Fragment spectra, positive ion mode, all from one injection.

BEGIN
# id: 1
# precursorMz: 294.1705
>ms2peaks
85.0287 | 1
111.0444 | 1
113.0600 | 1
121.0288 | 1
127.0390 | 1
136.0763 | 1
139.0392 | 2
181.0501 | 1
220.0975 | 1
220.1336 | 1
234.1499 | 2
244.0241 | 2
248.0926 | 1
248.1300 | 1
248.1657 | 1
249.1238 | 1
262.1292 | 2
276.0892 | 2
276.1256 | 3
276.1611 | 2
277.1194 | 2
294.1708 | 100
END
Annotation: Fragment formulas: 248.1657 C15H22NO2+, 234.1499 C14H20NO2+, 220.1336 C13H18NO2+, 139.0392 C7H7O3+. Tentative composition C16H24NO4+. (p = 0.81). RT 145 s.

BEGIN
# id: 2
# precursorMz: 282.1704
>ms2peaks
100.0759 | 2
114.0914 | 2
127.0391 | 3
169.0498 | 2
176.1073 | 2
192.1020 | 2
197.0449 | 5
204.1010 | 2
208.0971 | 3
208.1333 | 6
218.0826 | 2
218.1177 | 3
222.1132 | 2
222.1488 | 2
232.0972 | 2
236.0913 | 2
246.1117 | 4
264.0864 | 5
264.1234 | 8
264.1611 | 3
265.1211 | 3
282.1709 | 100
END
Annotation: C15H24NO4+; most likely C15H23NO4 as [M+H]+. No structure assigned. RT 163 s.

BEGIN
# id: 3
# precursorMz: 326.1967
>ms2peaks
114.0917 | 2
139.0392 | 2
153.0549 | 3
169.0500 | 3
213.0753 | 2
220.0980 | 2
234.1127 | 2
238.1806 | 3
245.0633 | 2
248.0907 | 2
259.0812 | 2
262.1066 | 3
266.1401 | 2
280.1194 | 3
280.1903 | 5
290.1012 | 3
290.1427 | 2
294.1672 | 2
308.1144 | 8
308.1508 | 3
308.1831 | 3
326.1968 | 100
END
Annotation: Tentative composition C17H28NO5+. Another ion of the same compound would help confirm this. RT 162 s.

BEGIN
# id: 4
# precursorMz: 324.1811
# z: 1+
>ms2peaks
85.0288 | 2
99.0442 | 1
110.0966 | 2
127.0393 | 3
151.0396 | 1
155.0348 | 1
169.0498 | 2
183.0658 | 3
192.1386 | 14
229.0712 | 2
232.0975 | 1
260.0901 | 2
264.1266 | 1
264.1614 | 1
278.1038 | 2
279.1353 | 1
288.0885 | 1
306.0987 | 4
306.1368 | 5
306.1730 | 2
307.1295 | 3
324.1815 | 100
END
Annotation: Tentative composition C17H26NO5+. This scan alone may not settle the call. (p = 0.87). RT 143 s.
Candidates for C17H22O5 [M+NH4]+, with the chance of each: 0.11 Arnicolide A, CC(=O)OC1C2C(CC(C)C3C=CC(=O)C31C)OC(=O)C2C; 0.89 not listed

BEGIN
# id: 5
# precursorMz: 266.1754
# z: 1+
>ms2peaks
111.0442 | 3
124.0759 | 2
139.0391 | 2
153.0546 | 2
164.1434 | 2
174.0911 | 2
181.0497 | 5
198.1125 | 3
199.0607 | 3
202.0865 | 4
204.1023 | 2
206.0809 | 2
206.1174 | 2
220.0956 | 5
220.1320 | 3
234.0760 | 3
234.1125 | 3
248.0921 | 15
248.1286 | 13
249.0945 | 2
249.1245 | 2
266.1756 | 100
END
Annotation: Ion formula C15H24NO3+; adduct and structure open. RT 154 s.

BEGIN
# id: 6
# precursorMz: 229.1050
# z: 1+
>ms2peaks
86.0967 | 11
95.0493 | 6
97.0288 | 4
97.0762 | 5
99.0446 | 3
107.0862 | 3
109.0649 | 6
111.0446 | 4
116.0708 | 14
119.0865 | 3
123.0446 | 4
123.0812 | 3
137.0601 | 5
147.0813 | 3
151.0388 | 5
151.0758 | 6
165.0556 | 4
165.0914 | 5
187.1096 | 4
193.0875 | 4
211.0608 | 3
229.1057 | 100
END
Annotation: By mass alone: 97.0762 C5H9N2+, 86.0967 C5H12N+. RT 142 s.

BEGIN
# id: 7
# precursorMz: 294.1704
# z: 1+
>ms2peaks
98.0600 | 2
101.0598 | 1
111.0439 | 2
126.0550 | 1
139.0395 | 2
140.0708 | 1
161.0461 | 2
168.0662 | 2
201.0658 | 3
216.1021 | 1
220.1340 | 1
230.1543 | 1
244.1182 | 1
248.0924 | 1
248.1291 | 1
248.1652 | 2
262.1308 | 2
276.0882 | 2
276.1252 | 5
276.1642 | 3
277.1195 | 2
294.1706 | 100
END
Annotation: Tentative composition C16H24NO4+. (p = 0.71). RT 151 s.

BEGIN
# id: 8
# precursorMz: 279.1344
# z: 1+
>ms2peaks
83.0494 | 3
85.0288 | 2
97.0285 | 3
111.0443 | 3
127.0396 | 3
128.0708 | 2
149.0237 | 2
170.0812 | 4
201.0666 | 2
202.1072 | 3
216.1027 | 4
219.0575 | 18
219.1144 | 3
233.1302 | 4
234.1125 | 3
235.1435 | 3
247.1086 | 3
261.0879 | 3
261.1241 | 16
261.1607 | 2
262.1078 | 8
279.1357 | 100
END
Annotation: Peaks explained: 262.1078 C14H16NO4+, 261.1241 C14H17N2O3+, 216.1027 C13H14NO2+, 202.1072 C9H16NO4+, 170.0812 C8H12NO3+, 111.0443 C6H7O2+. Tentative composition C14H19N2O4+. (p = 0.54). RT 142 s.

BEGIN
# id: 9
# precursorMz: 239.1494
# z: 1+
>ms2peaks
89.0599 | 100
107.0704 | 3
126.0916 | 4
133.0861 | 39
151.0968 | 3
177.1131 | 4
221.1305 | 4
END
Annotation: Likely pentaethylene glycol, OCCOCCOCCOCCOCCO (C10H22O6, [M+H]+). Class: Organooxygen compounds. (p = 0.83). RT 144 s.
Candidates for C10H22O6 [M+H]+, with the chance of each: 0.83 pentaethylene glycol, OCCOCCOCCOCCOCCO; 0.17 not listed

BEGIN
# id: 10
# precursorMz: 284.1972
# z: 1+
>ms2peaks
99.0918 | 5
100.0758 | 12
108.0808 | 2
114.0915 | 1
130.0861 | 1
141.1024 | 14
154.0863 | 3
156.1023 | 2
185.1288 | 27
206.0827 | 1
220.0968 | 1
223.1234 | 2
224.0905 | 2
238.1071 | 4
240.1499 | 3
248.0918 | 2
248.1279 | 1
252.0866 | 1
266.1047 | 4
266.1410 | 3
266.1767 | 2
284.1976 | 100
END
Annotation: C14H26N3O3+; most likely C14H25N3O3 as [M+H]+. No structure assigned. (p = 0.84). RT 162 s.

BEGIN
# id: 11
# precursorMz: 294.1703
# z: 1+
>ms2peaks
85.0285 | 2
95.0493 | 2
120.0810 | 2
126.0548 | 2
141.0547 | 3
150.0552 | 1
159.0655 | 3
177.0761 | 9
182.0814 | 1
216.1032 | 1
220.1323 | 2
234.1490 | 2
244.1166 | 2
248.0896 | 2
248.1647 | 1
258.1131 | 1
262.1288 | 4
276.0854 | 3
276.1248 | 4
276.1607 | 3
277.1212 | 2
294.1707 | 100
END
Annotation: Ion formula C16H24NO4+; adduct and structure open. This scan alone may not settle the call. (p = 0.94). RT 157 s.

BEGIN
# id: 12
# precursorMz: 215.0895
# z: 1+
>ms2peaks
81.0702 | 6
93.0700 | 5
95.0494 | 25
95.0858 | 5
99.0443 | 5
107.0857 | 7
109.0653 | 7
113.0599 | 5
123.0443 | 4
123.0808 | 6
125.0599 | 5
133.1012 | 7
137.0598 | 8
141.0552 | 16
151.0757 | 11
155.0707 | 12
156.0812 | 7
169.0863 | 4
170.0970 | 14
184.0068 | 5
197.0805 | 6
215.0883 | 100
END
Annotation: Tentative composition C8H16NaO5+. The call may need more than this one scan. (p = 0.73). RT 145 s.

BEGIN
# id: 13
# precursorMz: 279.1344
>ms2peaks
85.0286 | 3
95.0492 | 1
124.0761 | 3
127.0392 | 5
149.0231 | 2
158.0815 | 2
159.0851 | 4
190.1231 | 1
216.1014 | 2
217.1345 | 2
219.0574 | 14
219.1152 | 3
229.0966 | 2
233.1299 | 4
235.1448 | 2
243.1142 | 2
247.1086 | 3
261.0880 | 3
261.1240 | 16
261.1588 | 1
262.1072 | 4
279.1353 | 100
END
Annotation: Ion formula C14H19N2O4+; adduct and structure open. This scan alone may not settle the call. (p = 0.93). RT 148 s.

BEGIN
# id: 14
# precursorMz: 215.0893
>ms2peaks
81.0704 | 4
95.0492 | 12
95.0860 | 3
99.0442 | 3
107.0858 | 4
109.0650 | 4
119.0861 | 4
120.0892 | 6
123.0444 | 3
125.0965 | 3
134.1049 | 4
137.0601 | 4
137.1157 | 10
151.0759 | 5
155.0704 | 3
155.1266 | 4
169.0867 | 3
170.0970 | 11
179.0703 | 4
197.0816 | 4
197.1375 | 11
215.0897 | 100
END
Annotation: Tentative composition C8H16NaO5+. The call may need more than this one scan. RT 140 s.

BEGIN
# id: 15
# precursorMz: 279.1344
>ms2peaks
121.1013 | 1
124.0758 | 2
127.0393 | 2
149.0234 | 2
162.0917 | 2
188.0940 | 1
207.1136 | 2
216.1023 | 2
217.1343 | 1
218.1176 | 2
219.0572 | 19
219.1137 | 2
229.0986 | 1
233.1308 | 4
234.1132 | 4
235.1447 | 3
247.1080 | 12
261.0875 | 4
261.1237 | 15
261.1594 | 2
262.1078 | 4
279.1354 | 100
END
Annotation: Ion formula C14H19N2O4+; adduct and structure open. This scan alone may not settle the call. (p = 0.91). RT 155 s.

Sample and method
Source given for the study: environmental samples
Mass spectrometer: Q Exactive
Run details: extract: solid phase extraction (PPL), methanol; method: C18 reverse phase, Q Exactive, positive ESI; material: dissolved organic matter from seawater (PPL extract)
Title: Lab ETNP 2017 and 2018
MassIVE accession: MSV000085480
